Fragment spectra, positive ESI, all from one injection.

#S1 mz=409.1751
72.081 | 39 [C4H10N+]
121.028 | 2
177.054 | 2
201.054 | 40 [C12H9O3+]
229.122 | 2
256.060 | 3
267.102 | 14 [C17H15O3+]
279.101 | 3
293.080 | 100 [C18H13O4+]
294.085 | 5
364.154 | 7 [C22H22NO4+ (CH3NO lost)]
392.149 | 55 [C23H22NO5+ (NH3 lost)]
393.150 | 3
409.176 | 49 [C23H25N2O5+ (precursor)]
-> C23H25N2O5+; most likely C23H24N2O5 as [M+H]+. No structure assigned. RT = 174 s

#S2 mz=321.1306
69.034 | 4 [C4H5O+]
81.034 | 18 [C5H5O+]
109.028 | 7 [C6H5O2+]
117.033 | 1
127.039 | 2
145.028 | 18 [C9H5O2+]
145.134 | 1
147.044 | 2
175.075 | 4 [C11H11O2+]
177.055 | 49 [C10H9O3+]
178.058 | 3
201.055 | 6 [C12H9O3+]
303.118 | 2
321.131 | 100 [C15H22NaO6+ (precursor)]
-> Ion formula probably C15H22NaO6+. RT = 188 s

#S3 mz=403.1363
117.033 | 3 [C8H5O+]
145.028 | 20 [C9H5O2+]
151.039 | 4 [C8H7O3+]
167.070 | 16 [C9H11O3+]
177.055 | 67 [C10H9O3+]
181.050 | 15 [C9H9O4+]
203.071 | 4 [C12H11O3+]
206.055 | 80 [C9H11NaO4+•]
207.062 | 5 [C9H12NaO4+]
213.110 | 6 [C9H18NaO4+]
219.019 | 6
219.064 | 4
237.028 | 5
403.134 | 100 [C19H24NaO8+ (precursor)]
-> Ion formula probably C19H24NaO8+. RT = 182 s

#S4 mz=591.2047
83.010 | 9 [C2H4NaO2+]
95.010 | 15 [C3H4NaO2+]
96.018 | 7
113.021 | 22 [C3H6NaO3+]
157.047 | 7 [C5H10NaO4+]
185.042 | 41 [C6H10NaO5+]
201.037 | 19 [C6H10NaO6+]
203.052 | 12 [C6H12NaO6+]
232.071 | 86 [C11H13NaO4+•]
233.076 | 9
365.120 | 7 [C16H22NaO8+]
381.116 | 10 [C16H22NaO9+]
407.131 | 7 [C18H24NaO9+]
591.205 | 100 [C27H36NaO13+ (precursor)]
-> C27H36NaO13+; most likely C27H36O13 as [M+Na]+. No structure assigned. RT = 177 s.
Possible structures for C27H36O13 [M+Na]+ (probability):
- Citrusin B, COc1cc(C(O)C(CO)Oc2c(OC)cc(C=CCO)cc2OC)ccc1OC1OC(CO)C(O)C(O)C1O (0.06)
- COc1cc(C(O)C(COC2OC(CO)C(O)C(O)C2O)Oc2c(OC)cc(C=CCO)cc2OC)ccc1O (0.05)
- Guaiacylglycerol beta-sinapyl ether 7-O-glucoside, COc1cc(C(OC2OC(CO)C(O)C(O)C2O)C(CO)Oc2c(OC)cc(C=CCO)cc2OC)ccc1O (0.05)
- other (0.84)

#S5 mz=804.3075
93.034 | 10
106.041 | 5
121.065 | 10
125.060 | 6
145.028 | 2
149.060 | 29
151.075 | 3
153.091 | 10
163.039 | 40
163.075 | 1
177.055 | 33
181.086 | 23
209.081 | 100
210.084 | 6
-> Fragments with one fitting formula: 153.091 C9H13O2+, 125.060 C7H9O2+, 121.065 C8H9O+, 93.034 C6H5O+. RT = 185 s

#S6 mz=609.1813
71.049 | 35 [C4H7O+]
85.029 | 43 [C4H5O2+]
313.070 | 78 [C17H13O6+]
343.081 | 100 [C18H15O7+]
344.085 | 11
353.102 | 10 [C20H17O6+]
367.081 | 62 [C20H15O7+]
393.096 | 9
397.092 | 26 [C21H17O8+]
409.092 | 21
411.108 | 16 [C22H19O8+]
427.102 | 17 [C22H19O9+]
445.114 | 27 [C22H21O10+]
463.123 | 26 [C22H23O11+]
-> Tentatively COc1cc(-c2cc(=O)c3c(O)c(C4OC(CO)C(O)C(O)C4OC4OC(C)C(O)C(O)C4O)c(O)cc3o2)ccc1O or a related isomer (C28H32O15, [M+H]+). Class: Flavonoids. RT = 182 s.
Possible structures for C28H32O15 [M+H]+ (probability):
- COc1cc(-c2cc(=O)c3c(O)c(C4OC(CO)C(O)C(O)C4OC4OC(C)C(O)C(O)C4O)c(O)cc3o2)ccc1O (0.08)
- COc1ccc(-c2cc(=O)c3c(O)c(C4OC(CO)C(O)C(O)C4OC4OC(C)C(O)C(O)C4O)c(O)cc3o2)cc1O (in silico) (0.05)
- COc1cc2oc(-c3ccc(O)c(O)c3)cc(=O)c2c(O)c1C1OC(CO)C(O)C(O)C1OC1OC(C)C(O)C(O)C1O (0.03)
- other (0.84)

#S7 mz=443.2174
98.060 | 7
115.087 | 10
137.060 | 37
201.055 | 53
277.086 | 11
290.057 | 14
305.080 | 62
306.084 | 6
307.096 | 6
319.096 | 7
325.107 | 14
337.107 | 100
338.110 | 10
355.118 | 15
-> Ion formula probably C24H31N2O6+. Some main peaks are unassigned, so the spectrum may be mixed. RT = 180 s

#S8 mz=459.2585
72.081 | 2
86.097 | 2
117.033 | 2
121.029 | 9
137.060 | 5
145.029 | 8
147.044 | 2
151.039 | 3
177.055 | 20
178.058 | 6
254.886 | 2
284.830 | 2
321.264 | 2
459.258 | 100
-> Fragments with one fitting formula: 137.060 C8H9O2+, 86.097 C5H12N+, 72.081 C4H10N+. RT = 181 s

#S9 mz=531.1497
69.034 | 13 [C4H5O+]
163.039 | 70 [C9H7O3+]
205.047 | 15
323.091 | 20 [C19H15O5+]
349.070 | 10 [C20H13O6+]
351.086 | 100 [C20H15O6+]
379.082 | 17 [C21H15O7+]
405.096 | 17 [C23H17O7+]
423.108 | 13 [C23H19O8+]
425.123 | 17 [C23H21O8+]
451.099 | 12
459.106 | 10 [C26H19O8+ (H8O4 lost)]
495.127 | 16 [C26H23O10+ (2 H2O lost)]
513.138 | 10 [C26H25O11+ (H2O lost)]
-> C26H27O12+; most likely C26H26O12 as [M+H]+. No structure assigned. RT = 188 s

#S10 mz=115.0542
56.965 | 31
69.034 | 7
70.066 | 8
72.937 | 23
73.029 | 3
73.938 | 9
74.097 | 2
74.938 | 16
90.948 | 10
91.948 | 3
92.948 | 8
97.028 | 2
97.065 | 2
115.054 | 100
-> Not annotated. RT = 186 s

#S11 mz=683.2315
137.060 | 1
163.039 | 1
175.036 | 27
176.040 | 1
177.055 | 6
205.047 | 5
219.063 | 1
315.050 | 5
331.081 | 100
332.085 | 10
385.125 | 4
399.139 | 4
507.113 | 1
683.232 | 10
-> Candidate ion formulas, none certain: C34H36N4NaO10+, score 0.12. RT = 184 s

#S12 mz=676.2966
93.034 | 13 [C6H5O+]
106.041 | 9
121.065 | 14 [C8H9O+]
125.060 | 6 [C7H9O2+]
145.028 | 5 [C9H5O2+]
149.060 | 42 [C9H9O2+]
153.091 | 15 [C9H13O2+]
177.055 | 57 [C10H9O3+]
178.058 | 3
181.086 | 32 [C10H13O3+]
207.066 | 3
209.081 | 100 [C11H13O4+]
210.085 | 7
387.144 | 12 [C21H23O7+]
-> C34H46NO13+; most likely C34H42O13 as [M+NH4]+. No structure assigned. RT = 185 s

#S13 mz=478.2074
91.054 | 11 [C7H7+]
121.065 | 10 [C8H9O+]
149.060 | 37 [C9H9O2+]
153.091 | 11 [C9H13O2+]
167.070 | 14 [C9H11O3+]
177.055 | 39 [C10H9O3+]
179.070 | 15 [C10H11O3+]
181.086 | 26 [C10H13O3+]
182.094 | 18 [C10H14O3+•]
191.070 | 12 [C11H11O3+]
192.078 | 25 [C11H12O3+•]
207.065 | 76 [C11H11O4+]
209.081 | 100 [C11H13O4+]
210.088 | 33 [C11H14O4+•]
-> Ion formula probably C24H32NO9+. RT = 186 s

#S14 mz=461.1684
75.091 | 3 [C3H11N2+]
110.960 | 3
137.023 | 4 [C7H5O3+]
137.060 | 5 [C8H9O2+]
145.028 | 4 [C9H5O2+]
147.044 | 4 [C9H7O2+]
151.039 | 21 [C8H7O3+]
163.039 | 6 [C9H7O3+]
177.055 | 18 [C10H9O3+]
187.962 | 3
227.891 | 3
337.109 | 3 [C23H15NO2+•]
443.156 | 27 [C24H24N2NaO5+ (H2O lost)]
461.169 | 100 [C24H26N2NaO6+ (precursor)]
-> Ion formula probably C24H26N2NaO6+. This ion alone may not settle the call. RT = 186 s

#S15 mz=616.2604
85.029 | 6 [C4H5O2+]
93.033 | 13 [C6H5O+]
106.041 | 7
121.064 | 8 [C8H9O+]
133.065 | 13 [C9H9O+]
137.060 | 11 [C8H9O2+]
149.060 | 44 [C9H9O2+]
153.091 | 15 [C9H13O2+]
161.060 | 44 [C10H9O2+]
177.055 | 65 [C10H9O3+]
181.086 | 30 [C10H13O3+]
191.070 | 15 [C11H11O3+]
193.086 | 38 [C11H13O3+]
209.081 | 100 [C11H13O4+]
-> Tentatively COc1cc(C=CCO)cc(OC)c1OC(CO)C(O)c1cc(OC)c(OC2OC(CO)C(O)C(O)C2O)c(OC)c1 or a related isomer (C28H38O14, [M+NH4]+). Class: Lignan glycosides. RT = 176 s.
Possible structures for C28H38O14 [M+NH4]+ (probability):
- COc1cc(C=CCO)cc(OC)c1OC(CO)C(O)c1cc(OC)c(OC2OC(CO)C(O)C(O)C2O)c(OC)c1 (0.11)
- COc1cc(C(O)C(COC2OC(CO)C(O)C(O)C2O)Oc2c(OC)cc(C=CCO)cc2OC)cc(OC)c1O (0.09)
- COc1cc(C(O)C(CO)Oc2c(OC)cc(C=CCOC3OC(CO)C(O)C(O)C3O)cc2OC)cc(OC)c1O (0.04)
- COc1cc(C(O)C(COC2C(O)OC(CO)C(O)C2O)Oc2c(OC)cc(C=CCO)cc2OC)cc(OC)c1O (0.03)
- other (0.73)

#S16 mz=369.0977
81.034 | 20 [C5H5O+]
119.049 | 51 [C8H7O+]
133.029 | 30 [C8H5O2+]
137.060 | 21 [C8H9O2+]
145.029 | 26 [C9H5O2+]
146.037 | 31 [C9H6O2+•]
147.044 | 58 [C9H7O2+]
175.039 | 88 [C10H7O3+]
177.055 | 63 [C10H9O3+]
207.065 | 100 [C11H11O4+]
263.070 | 26 [C17H11O3+]
308.068 | 92 [C18H12O5+•]
351.089 | 30
369.099 | 36 [C20H17O7+ (precursor)]
-> Ion formula probably C20H17O7+. RT = 175 s

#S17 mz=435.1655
93.034 | 24 [C6H5O+]
106.041 | 18 [C7H6O+•]
121.065 | 32 [C8H9O+]
125.059 | 15 [C7H9O2+]
137.060 | 13 [C8H9O2+]
147.044 | 13 [C9H7O2+]
149.060 | 81 [C9H9O2+]
153.091 | 22 [C9H13O2+]
163.039 | 22 [C9H7O3+]
167.070 | 12 [C9H11O3+]
177.055 | 68 [C10H9O3+]
181.050 | 28 [C9H9O4+]
181.086 | 46 [C10H13O3+]
209.081 | 100 [C11H13O4+]
-> C22H27O9+; most likely C22H26O9 as [M+H]+. No structure assigned. RT = 189 s

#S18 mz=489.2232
145.028 | 31 [C9H5O2+]
150.055 | 12 [C8H8NO2+]
165.055 | 10 [C9H9O3+]
175.039 | 9 [C10H7O3+]
177.055 | 86 [C10H9O3+]
181.049 | 100 [C9H9O4+]
207.065 | 21 [C11H11O4+]
208.073 | 39 [C11H12O4+•]
209.081 | 8 [C11H13O4+]
219.065 | 12 [C12H11O4+]
225.076 | 49 [C11H13O5+]
226.084 | 38 [C11H14O5+•]
369.097 | 16
401.122 | 17 [C21H21O8+ (C4H12N2 lost)]
-> C25H33N2O8+; most likely C25H32N2O8 as [M+H]+. No structure assigned. RT = 171 s.
Possible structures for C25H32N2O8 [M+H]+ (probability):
- COc1cc(C=CC(=O)NCCCCN)ccc1OC(CO)C(=O)c1cc(OC)c(O)c(OC)c1 (in silico) (0.18)
- other (0.82)

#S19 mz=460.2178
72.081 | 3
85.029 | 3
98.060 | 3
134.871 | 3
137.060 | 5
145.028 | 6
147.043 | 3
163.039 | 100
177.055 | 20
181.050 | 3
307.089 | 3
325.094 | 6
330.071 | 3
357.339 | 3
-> Candidate ion formulas, none certain: C21H34NO10+, score 0.85. If right, neutral C21H30O10, [M+NH4]+. If C21H34NO10+: fragment formulas: 177.055 C10H9O3+, 163.039 C9H7O3+, 145.028 C9H5O2+, 137.060 C8H9O2+. RT = 175 s

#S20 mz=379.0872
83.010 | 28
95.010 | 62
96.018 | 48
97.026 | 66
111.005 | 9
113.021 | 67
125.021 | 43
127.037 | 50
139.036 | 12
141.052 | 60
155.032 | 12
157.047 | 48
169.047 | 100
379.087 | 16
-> No confident match or formula. RT = 172 s

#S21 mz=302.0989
105.070 | 7 [C8H9+]
133.065 | 5 [C9H9O+]
137.059 | 23 [C8H9O2+]
149.060 | 8 [C9H9O2+]
151.039 | 20 [C8H7O3+]
153.018 | 7 [C7H5O4+]
153.055 | 4 [C8H9O3+]
161.060 | 100 [C10H9O2+]
162.063 | 18
177.054 | 33 [C10H9O3+]
181.064 | 9 [C13H9O+]
241.085 | 8
269.080 | 30
302.101 | 35 [C14H17NNaO5+ (precursor)]
-> Ion formula probably C14H17NNaO5+. This ion alone may not settle the call. RT = 173 s

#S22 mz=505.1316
145.028 | 5 [C9H5O2+]
150.055 | 29
163.039 | 4 [C9H7O3+]
168.065 | 11
177.015 | 5 [C7H6NaO4+]
177.054 | 18 [C10H9O3+]
190.024 | 5
192.039 | 49 [C8H9NaO4+•]
193.048 | 9 [C8H10NaO4+]
220.035 | 2
291.083 | 7 [C13H16NaO6+]
335.072 | 7
474.113 | 4
505.132 | 100 [C22H26NaO12+ (precursor)]
-> Tentatively COc1cc(C(=O)OCC2OC(Oc3cc(OC)c(O)c(OC)c3)C(O)C(O)C2O)ccc1O or a related isomer (C22H26O12, [M+Na]+). RT = 173 s

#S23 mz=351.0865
84.960 | 13
97.029 | 11 [C5H5O2+]
145.028 | 26 [C9H5O2+]
162.055 | 14
177.055 | 75 [C10H9O3+]
291.065 | 14 [C18H11O4+ (C2H4O2 lost)]
292.073 | 13 [C18H12O4+•]
308.068 | 36 [C18H12O5+•]
319.061 | 23
323.092 | 30 [C19H15O5+ (CO lost)]
323.120 | 16
336.064 | 14 [C19H12O6+•]
341.128 | 16
351.084 | 100 [C20H15O6+ (precursor)]
-> Ion formula probably C20H15O6+. RT = 190 s

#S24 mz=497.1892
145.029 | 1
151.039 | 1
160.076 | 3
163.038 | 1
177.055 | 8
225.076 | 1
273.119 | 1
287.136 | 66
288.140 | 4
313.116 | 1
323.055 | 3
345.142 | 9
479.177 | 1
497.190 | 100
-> Candidate ion formulas, none certain: C24H28F3N2O6+, score 0.08. RT = 180 s

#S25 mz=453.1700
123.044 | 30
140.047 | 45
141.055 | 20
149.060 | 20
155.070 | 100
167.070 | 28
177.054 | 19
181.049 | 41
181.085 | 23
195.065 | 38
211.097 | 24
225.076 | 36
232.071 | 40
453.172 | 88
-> Fragments with one fitting formula: 155.070 C8H11O3+, 141.055 C7H9O3+, 123.044 C7H7O2+. RT = 174 s

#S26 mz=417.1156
137.060 | 3 [C8H9O2+]
149.060 | 1 [C9H9O2+]
151.039 | 1 [C8H7O3+]
167.070 | 6 [C9H11O3+]
181.049 | 1 [C9H9O4+]
201.055 | 4 [C12H9O3+]
220.034 | 12 [C9H9NaO5+•]
221.040 | 1
233.080 | 2 [C13H13O4+]
265.085 | 2 [C17H13O3+]
293.081 | 1 [C18H13O4+]
307.098 | 3
325.107 | 2 [C19H17O5+ (H5NaO4 lost)]
417.115 | 100 [C19H22NaO9+ (precursor)]
-> Tentatively COc1cc(C(O)C(CO)Oc2c(OC)cc(C(=O)O)cc2OC)ccc1O or a related isomer (C19H22O9, [M+Na]+). RT = 179 s.
Possible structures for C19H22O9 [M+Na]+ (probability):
- COc1cc(C(O)C(CO)Oc2c(OC)cc(C(=O)O)cc2OC)ccc1O (0.41)
- COc1cc(C(O)COc2c(OC)cc(C(=O)O)cc2OC)cc(OC)c1O (0.06)
- other (0.53)

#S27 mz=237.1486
93.070 | 21 [C7H9+]
95.085 | 20 [C7H11+]
107.049 | 18 [C7H7O+]
107.085 | 19 [C8H11+]
135.080 | 26 [C9H11O+]
159.117 | 17 [C12H15+ (C2H6O3 lost)]
163.075 | 20 [C10H11O2+ (C4H10O lost)]
173.132 | 17 [C13H17+ (CH2O2 + H2O lost)]
177.055 | 27
177.128 | 47 [C12H17O+ (C2H4O2 lost)]
191.143 | 27 [C13H19O+ (CH2O2 lost)]
201.128 | 32
219.138 | 100 [C14H19O2+ (H2O lost)]
237.148 | 50 [C14H21O3+ (precursor)]
-> C14H21O3+; most likely C14H20O3 as [M+H]+. No structure assigned. RT = 186 s.
Possible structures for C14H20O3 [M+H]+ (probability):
- CC(=O)C=C(C)C12OOC(C=C1C)CC2(C)C (0.16)
- foedanolide, CCCCC1C(=O)C(C)=C(C)C12CCC(=O)O2 (0.04)
- other (0.80)

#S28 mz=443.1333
72.081 | 34
98.060 | 64
115.087 | 100
151.039 | 18 [C8H7O3+]
177.055 | 16 [C10H9O3+]
201.054 | 44 [C12H9O3+]
206.119 | 24
245.045 | 26 [C13H9O5+]
263.069 | 15 [C17H11O3+]
265.086 | 45 [C17H13O3+]
297.110 | 23
323.091 | 97 [C19H15O5+]
425.167 | 14
443.134 | 28 [C23H23O9+ (precursor)]
-> Ion formula probably C23H23O9+. RT = 178 s

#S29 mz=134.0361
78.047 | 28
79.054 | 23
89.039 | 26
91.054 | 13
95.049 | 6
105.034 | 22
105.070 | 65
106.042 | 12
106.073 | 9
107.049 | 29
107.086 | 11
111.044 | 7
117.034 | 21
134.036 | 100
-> Neutral losses: CO to 106.042. Fragments with one fitting formula: 89.039 C7H5+. RT = 173 s

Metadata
Source given for the study: C57BL/6N
Mass spectrometer: Q Exactive
This injection: latitude and longitude as deposited: 42.06 N, 87.67 W; time: pre sleep deprivation; material: rodent bedding; method: C18 reverse phase, positive mode, Q Exactive; extract: methanol-water (1:1)
Title: ONR Primary - Stool
Keywords: sleep, GNPS, ONR, Stool, Metabolomics
